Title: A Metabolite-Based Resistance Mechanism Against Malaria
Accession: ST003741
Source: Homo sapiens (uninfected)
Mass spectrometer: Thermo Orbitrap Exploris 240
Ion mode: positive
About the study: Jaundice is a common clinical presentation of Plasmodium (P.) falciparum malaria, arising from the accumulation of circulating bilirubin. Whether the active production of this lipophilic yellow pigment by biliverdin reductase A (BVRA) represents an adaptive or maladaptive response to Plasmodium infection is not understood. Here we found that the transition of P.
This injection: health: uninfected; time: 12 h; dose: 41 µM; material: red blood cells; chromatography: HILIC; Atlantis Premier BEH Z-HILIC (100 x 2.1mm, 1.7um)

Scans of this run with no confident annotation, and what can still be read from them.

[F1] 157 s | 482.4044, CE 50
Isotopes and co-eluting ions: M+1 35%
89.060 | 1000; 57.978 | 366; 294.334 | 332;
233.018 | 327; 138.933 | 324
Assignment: Ion formula probably C25H56NO7+. This scan alone may not settle the call.

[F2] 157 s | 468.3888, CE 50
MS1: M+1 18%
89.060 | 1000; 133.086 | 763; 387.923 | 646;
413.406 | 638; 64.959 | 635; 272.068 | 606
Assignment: Ion formula probably C24H54NO7+. This scan alone may not settle the call. Some main peaks are unassigned, so the spectrum may be mixed.

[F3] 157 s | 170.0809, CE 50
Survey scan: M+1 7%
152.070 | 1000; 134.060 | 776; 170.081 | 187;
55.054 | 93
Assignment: Likely formula C8H11NO3 ([M+H]+, ion C8H12NO3+).
Assigned peaks: 55.054 = C4H7+ loss of C4H5NO3 | 134.060 = C8H8NO+ loss of 2 H2O | 152.070 = C8H10NO2+ loss of H2O | 170.081 = precursor
Possible structures for C8H11NO3 [M+H]+ (probability): pyridoxine, Cc1ncc(CO)c(CO)c1O 0.48 | 3-(dihydroxymethyl)-6-ethyl-1H-pyridin-2-one, CCc1ccc(C(O)O)c(=O)[nH]1 0.05 | 2,5-bis(hydroxymethyl)-4-methylpyridin-3-ol, Cc1c(CO)cnc(CO)c1O 0.04 | other 0.43

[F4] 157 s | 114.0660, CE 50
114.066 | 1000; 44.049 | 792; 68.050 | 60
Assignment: Likely formula C4H7N3O ([M+H]+, ion C4H8N3O+).
Assigned peaks: 44.049 = C2H6N+ loss of C2H2N2O | 114.066 = precursor
Possible structures for C4H7N3O [M+H]+ (probability): Creatinine, CN1CC(=O)NC1=N 0.40 | other 0.60

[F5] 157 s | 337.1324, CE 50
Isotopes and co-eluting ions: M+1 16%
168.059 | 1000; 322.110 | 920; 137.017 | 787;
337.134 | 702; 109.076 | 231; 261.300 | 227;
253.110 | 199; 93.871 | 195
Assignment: Ion formula probably C15H21N4O3S+.
Assigned peaks: 109.076 = C6H9N2+ | 137.017 = C6H5N2S+ | 168.059 = C7H10N3S+ loss of C8H11NO3 | 337.134 = precursor

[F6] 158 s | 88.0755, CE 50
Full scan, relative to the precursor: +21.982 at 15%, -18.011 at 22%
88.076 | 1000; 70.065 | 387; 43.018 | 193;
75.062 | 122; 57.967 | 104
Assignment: Likely formula C4H9NO ([M+H]+, ion C4H10NO+).
Assigned peaks: 43.018 = C2H3O+ loss of C2H7N | 70.065 = C4H8N+ loss of H2O | 88.076 = precursor
Possible structures for C4H9NO [M+H]+ (probability): 2-(1-Aziridinyl)ethanol, OCCN1CC1 0.32 | 3-aminobut-3-en-2-ol, C=C(N)C(C)O 0.05 | (1-methylaziridin-2-yl)methanol, CN1CC1CO 0.04 | other 0.59

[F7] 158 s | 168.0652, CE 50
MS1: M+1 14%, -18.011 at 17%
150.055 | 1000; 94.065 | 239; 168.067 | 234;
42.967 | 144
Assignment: Likely formula C8H9NO3 ([M+H]+, ion C8H10NO3+).
Assigned peaks: 94.065 = C6H8N+ loss of C2H2O3 | 150.055 = C8H8NO2+ loss of H2O | 168.067 = precursor
Possible structures for C8H9NO3 [M+H]+ (probability): Pyridoxal, Cc1ncc(CO)c(C=O)c1O 0.34 | other 0.66

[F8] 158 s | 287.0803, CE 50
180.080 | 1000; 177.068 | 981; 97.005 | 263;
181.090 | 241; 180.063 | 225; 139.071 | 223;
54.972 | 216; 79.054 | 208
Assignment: Ion formula probably C9H21O6P2+. This scan alone may not settle the call. The spectrum may be mixed.
Assigned peaks: 79.054 = C6H7+ | 97.005 = CH6O3P+ loss of C8H15O3P | 177.068 = C7H14O3P+ loss of C2H7O3P
